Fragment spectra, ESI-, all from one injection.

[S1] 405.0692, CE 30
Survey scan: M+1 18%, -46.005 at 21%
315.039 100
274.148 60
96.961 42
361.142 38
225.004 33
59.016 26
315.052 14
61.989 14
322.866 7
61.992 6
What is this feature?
Mass differences fit C6H12O6 to 225.004. Fragments with one fitting formula: 59.016 C2H3O2-. Eluted at 4.0 min.

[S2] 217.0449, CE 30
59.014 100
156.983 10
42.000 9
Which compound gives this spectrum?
Candidate ion formulas, none certain: C7H9N2O6- (65% of fragment height). Fragments with one fitting formula: 59.014 C2H3O2-. The spectrum may be mixed. Eluted at 4.1 min.

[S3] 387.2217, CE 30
357.208 100
343.190 98 C16H27N2O6- (CH4N2 lost)
61.988 73
73.042 68 C2H5N2O-
59.014 61 C2H3O2-
Identity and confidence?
Ion formula probably C17H31N4O6-. This scan alone may not settle the call. Eluted at 4.1 min.

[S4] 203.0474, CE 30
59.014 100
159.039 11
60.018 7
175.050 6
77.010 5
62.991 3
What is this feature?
Candidate ion formulas, none certain: C10H7N2O3- (62% of fragment height); C8H12O4P- (48% of fragment height). Fragments with one fitting formula: 59.014 C2H3O2-. Eluted at 4.1 min.

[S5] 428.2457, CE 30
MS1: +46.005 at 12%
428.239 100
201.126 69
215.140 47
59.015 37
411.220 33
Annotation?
Ion formula probably C21H39N3O2PS-. This scan alone may not settle the call. Eluted at 4.1 min.

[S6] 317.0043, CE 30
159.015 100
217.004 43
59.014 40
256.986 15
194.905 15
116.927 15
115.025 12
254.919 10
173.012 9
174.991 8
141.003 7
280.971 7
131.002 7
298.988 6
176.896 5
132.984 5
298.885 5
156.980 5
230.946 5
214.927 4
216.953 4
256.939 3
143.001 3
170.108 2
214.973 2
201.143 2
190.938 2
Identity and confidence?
Mass differences fit C2H4O2 to 256.986. Fragments with one fitting formula: 59.014 C2H3O2-. Eluted at 4.1 min.

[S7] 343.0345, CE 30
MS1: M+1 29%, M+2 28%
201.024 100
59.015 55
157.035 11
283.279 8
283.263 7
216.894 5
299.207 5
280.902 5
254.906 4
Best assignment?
Candidate ion formulas, none certain: C11H11N4O7S- (59% of fragment height). Fragments with one fitting formula: 59.015 C2H3O2-. Eluted at 4.1 min.

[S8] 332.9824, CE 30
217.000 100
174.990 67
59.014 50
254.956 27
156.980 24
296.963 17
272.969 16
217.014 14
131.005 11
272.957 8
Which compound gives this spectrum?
Mass differences fit 2 H2O to 296.963. Fragments with one fitting formula: 59.014 C2H3O2-. Eluted at 4.1 min.

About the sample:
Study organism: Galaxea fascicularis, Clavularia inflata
MS platform: ABI Sciex 6600 TripleTOF
Method: HILIC, negative mode
Time: 72 h
Material: whole coral holobiont
Treatment: control (27 °C)
Sample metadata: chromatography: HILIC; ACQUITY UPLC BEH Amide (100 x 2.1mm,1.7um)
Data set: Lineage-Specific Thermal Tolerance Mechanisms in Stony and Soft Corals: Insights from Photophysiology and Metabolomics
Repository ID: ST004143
